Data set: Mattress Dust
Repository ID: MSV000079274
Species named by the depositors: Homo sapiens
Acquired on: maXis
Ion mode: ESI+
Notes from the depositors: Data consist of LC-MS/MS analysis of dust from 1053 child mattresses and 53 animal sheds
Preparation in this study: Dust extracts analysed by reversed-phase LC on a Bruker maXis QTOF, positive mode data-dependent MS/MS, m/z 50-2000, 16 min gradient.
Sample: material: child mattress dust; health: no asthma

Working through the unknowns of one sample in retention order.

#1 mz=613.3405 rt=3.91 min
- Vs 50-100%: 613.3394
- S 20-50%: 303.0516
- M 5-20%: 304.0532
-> Ion formula C26H54NaO14+; adduct and structure open. This ion alone may not settle the call.

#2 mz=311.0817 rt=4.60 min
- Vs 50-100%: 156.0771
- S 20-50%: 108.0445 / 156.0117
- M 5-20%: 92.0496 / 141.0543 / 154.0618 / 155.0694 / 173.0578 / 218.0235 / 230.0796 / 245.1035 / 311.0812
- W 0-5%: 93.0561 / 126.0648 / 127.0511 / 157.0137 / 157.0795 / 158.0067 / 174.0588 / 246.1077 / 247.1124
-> Likely Sulfadimethoxine, COc1cc(NS(=O)(=O)c2ccc(N)cc2)nc(OC)n1 (C12H14N4O4S, [M+H]+). (p = 0.78).
Possible structures for C12H14N4O4S [M+H]+ (probability): Sulfadimethoxine, COc1cc(NS(=O)(=O)c2ccc(N)cc2)nc(OC)n1: 0.78 | sulphamoprine, COc1cc(OC)nc(NS(=O)(=O)c2ccc(N)cc2)n1: 0.09 | Sulfadoxine, COc1ncnc(NS(=O)(=O)c2ccc(N)cc2)c1OC: 0.05 | not listed: 0.08

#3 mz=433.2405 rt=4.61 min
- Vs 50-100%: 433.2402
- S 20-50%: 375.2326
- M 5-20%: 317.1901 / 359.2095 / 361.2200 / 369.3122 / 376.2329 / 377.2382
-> Ion formula probably C19H38NaO9+. (p = 0.54)

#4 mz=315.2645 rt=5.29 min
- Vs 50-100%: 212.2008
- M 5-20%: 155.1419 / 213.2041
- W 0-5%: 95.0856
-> [M+H]+ of C17H34N2O3; best candidate, uncertain: 2-[3-(decanoylamino)propyl-dimethylazaniumyl]acetate, CCCCCCCCCC(=O)NCCC[N+](C)(C)CC(=O)[O-]. (p = 0.54).
Possible structures for C17H34N2O3 [M+H]+ (probability): 2-[3-(decanoylamino)propyl-dimethylazaniumyl]acetate, CCCCCCCCCC(=O)NCCC[N+](C)(C)CC(=O)[O-]: 0.54 | not listed: 0.46

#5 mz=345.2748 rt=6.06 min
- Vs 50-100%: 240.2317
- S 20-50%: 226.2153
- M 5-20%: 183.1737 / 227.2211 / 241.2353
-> Ion formula probably C18H37N2O4+. (p = 0.52)

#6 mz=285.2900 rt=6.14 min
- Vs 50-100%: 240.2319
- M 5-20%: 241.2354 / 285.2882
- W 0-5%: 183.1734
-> [M+H]+ of C17H36N2O; probably N-[3-(Dimethylamino)propyl]dodecanamide, CCCCCCCCCCCC(=O)NCCCN(C)C or a near isomer. (p = 0.90).
Possible structures for C17H36N2O [M+H]+ (probability): N-[3-(Dimethylamino)propyl]dodecanamide, CCCCCCCCCCCC(=O)NCCCN(C)C: 0.90 | not listed: 0.10

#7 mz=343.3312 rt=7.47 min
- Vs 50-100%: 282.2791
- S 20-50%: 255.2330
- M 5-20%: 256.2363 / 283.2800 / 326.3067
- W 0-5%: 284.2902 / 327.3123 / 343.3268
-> C20H43N2O2+; most likely C20H42N2O2 as [M+H]+. No structure assigned. (p = 0.99).
Possible structures for C20H42N2O2 [M+H]+ (probability): N-[2-(2-hydroxyethylamino)ethyl]hexadecanamide, CCCCCCCCCCCCCCCC(=O)NCCNCCO: 0.30 | CCCCCCCCCCCCCCCC(=O)N(CCN)CCO (in silico): 0.09 | not listed: 0.61

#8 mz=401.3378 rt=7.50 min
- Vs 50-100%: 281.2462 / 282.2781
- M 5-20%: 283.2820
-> C22H45N2O4+; most likely C22H44N2O4 as [M+H]+. No structure assigned. This scan alone may not settle the call. (p = 0.83).
Possible structures for C22H44N2O4 [M+H]+ (probability): CCCCCCCCCCCCCCCC(=O)NCCN(CCO)CC(=O)O: 0.42 | not listed: 0.58

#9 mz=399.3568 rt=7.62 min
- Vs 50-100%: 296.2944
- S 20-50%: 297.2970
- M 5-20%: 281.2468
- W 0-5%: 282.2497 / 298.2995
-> [M+H]+ of C23H46N2O3; probably pendecamaine, CCCCCCCCCCCCCCCC(=O)NCCC[N+](C)(C)CC(=O)[O-] or a near isomer. (p = 0.80).
Possible structures for C23H46N2O3 [M+H]+ (probability): pendecamaine, CCCCCCCCCCCCCCCC(=O)NCCC[N+](C)(C)CC(=O)[O-]: 0.80 | not listed: 0.20

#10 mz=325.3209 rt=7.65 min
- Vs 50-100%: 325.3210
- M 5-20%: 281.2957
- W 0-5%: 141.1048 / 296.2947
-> Ion formula probably C20H41N2O+. (p = 0.78).
Possible structures (probability): 2-(2-pentadecyl-4,5-dihydroimidazol-1-yl)ethanol, CCCCCCCCCCCCCCCC1=NCCN1CCO as [M+H]+: 0.19 | CCCCCCCCCCCCCCC1=NCC[N+]1(C)CCO as [M]+: 0.04 | not listed: 0.77

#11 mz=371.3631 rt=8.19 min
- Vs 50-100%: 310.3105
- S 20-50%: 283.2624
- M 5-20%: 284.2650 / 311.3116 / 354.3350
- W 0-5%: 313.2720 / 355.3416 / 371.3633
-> C22H47N2O2+; most likely C22H46N2O2 as [M+H]+. No structure assigned. (p = 0.99).
Possible structures for C22H46N2O2 [M+H]+ (probability): N-[2-(2-hydroxyethylamino)ethyl]octadecanamide, CCCCCCCCCCCCCCCCCC(=O)NCCNCCO: 0.30 | N-(2-aminoethyl)-N-(2-hydroxyethyl)octadecanamide, CCCCCCCCCCCCCCCCCC(=O)N(CCN)CCO: 0.03 | not listed: 0.67

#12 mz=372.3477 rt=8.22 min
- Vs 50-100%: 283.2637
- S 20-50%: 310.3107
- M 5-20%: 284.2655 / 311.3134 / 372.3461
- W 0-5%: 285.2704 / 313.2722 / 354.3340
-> C22H46NO3+; most likely C22H45NO3 as [M+H]+. No structure assigned. (p = 0.82).
Possible structures for C22H46NO3 [M]+ (probability): 2-hexadecanoyloxyethyl-(2-hydroxyethyl)-dimethylazanium, CCCCCCCCCCCCCCCC(=O)OCC[N+](C)(C)CCO: 0.11 | not listed: 0.89

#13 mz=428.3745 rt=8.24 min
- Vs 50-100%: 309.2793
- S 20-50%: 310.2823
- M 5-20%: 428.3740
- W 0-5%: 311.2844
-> Tentatively CCCCCCCCC=CCCCCCCCC(=O)OCC[N+](C)(CCO)CCO or a related isomer (C25H50NO4, [M]+). (p = 0.59).
Possible structures for C25H50NO4 [M]+ (probability): CCCCCCCCC=CCCCCCCCC(=O)OCC[N+](C)(CCO)CCO: 0.59 | not listed: 0.41

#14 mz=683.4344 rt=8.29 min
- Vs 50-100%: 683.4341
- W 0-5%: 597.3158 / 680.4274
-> Ion formula probably C37H63O11+. This scan alone may not settle the call.

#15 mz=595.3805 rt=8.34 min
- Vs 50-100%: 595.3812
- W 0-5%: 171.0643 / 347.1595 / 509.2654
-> Ion formula C33H55O9+; adduct and structure open. This scan alone may not settle the call.

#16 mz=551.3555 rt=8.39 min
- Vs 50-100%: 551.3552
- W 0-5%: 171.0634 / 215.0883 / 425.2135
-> Ion formula probably C31H51O8+. This scan alone may not settle the call. (p = 0.81)
